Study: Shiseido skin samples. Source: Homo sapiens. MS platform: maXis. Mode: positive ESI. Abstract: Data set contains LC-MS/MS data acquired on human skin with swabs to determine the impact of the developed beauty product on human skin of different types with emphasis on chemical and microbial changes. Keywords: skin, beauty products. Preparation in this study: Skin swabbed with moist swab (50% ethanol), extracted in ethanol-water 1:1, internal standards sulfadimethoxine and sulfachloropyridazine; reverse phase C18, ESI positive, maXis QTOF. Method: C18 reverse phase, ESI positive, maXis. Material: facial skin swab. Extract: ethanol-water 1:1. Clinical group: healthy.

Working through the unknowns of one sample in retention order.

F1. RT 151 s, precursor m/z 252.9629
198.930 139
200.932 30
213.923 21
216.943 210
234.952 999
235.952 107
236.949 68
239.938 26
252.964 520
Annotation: Reads as inorganic or metal-containing ion.

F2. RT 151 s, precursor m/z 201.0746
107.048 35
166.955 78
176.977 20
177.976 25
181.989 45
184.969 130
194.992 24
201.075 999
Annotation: Reads as inorganic or metal-containing ion. A better scan would help confirm this.

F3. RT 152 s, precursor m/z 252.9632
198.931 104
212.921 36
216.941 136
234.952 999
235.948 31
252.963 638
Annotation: Reads as inorganic or metal-containing ion.

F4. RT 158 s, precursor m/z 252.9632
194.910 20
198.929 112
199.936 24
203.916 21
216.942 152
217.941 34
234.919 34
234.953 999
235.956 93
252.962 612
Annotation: Reads as inorganic or metal-containing ion.

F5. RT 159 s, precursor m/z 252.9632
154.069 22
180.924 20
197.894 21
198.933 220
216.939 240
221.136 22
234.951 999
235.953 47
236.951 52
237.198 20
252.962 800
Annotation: Reads as inorganic or metal-containing ion.

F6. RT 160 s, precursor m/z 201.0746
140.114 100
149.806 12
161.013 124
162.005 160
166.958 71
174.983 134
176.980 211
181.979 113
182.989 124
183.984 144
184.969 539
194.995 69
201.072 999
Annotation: Reads as inorganic or metal-containing ion. A better scan would help confirm this.

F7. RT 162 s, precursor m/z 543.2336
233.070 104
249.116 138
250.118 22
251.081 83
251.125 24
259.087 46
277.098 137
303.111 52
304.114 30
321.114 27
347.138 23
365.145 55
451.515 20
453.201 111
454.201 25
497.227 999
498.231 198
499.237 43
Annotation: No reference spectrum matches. Ranked ion formulas (unconfirmed): C28H35N2O9+ 0.45; C35H31N2O4+ 0.08. Precursor loses CH2O2 to 497.227.

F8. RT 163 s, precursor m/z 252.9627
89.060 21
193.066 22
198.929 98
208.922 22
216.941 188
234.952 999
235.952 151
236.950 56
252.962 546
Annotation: Reads as inorganic or metal-containing ion.

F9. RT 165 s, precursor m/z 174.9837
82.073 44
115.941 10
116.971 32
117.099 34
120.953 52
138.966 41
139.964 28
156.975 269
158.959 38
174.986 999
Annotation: Reads as inorganic or metal-containing ion. A better scan would help confirm this.

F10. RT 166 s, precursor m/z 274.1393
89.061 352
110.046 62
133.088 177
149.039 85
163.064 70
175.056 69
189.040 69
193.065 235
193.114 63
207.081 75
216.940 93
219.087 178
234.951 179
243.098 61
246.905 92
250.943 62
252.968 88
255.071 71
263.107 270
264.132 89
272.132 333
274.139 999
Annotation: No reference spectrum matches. No formula scored well. Precursor loses CH5N to 243.098. Low-mass fragments fit 89.061 C4H9O2+. Commonly read as 89.061 (polyethylene glycol unit), though other structures fit.

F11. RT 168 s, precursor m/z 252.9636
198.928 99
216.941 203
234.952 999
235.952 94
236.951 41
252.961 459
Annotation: Reads as inorganic or metal-containing ion.

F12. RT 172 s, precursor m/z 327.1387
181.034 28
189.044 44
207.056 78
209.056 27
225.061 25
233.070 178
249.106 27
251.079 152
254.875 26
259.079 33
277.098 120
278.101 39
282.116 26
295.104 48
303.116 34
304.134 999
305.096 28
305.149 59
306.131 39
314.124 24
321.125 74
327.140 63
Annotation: Reads as metal adduct ion.

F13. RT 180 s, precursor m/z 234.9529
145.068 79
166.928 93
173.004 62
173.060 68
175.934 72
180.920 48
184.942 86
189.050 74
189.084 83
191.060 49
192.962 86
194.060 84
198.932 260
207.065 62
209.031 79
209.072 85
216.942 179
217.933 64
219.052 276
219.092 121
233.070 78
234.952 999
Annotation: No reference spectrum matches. No formula scored well. Precursor loses H2O to 216.942, 2 H2O to 198.932, 3 H2O to 180.920.

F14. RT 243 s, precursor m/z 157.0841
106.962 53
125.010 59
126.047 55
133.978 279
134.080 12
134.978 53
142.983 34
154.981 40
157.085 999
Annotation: Reads as inorganic or metal-containing ion.

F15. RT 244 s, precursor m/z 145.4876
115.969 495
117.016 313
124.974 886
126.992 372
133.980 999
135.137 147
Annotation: Reads as inorganic or metal-containing ion. A better scan would help confirm this.

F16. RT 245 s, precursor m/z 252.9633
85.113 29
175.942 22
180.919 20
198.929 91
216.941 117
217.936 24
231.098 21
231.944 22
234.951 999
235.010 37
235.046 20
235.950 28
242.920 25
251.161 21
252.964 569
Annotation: Reads as inorganic or metal-containing ion.

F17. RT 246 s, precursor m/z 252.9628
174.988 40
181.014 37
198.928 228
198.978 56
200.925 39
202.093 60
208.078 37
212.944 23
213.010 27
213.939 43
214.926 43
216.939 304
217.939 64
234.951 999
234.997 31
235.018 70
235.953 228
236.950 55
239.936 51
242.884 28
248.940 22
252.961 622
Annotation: Reads as inorganic or metal-containing ion.

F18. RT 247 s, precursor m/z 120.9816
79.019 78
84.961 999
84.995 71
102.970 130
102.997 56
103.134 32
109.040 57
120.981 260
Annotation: Likely calcium adduct ion: CaCH5O4+. A better scan would help confirm this.

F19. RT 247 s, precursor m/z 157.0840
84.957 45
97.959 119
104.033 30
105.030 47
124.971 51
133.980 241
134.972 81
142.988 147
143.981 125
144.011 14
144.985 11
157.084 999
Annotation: Best ion formula, uncertain: C6H14NaO3+. A better scan would help confirm this.

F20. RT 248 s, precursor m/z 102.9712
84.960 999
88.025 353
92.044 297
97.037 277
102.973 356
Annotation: Reads as inorganic or metal-containing ion. A better scan would help confirm this.

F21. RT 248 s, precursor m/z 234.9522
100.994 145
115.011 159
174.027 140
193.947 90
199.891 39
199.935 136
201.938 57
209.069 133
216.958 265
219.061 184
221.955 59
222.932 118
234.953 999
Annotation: Reads as inorganic or metal-containing ion. A better scan would help confirm this.

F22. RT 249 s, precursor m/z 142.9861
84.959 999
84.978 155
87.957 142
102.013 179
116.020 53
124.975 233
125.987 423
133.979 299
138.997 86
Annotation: Reads as inorganic or metal-containing ion. A better scan would help confirm this.
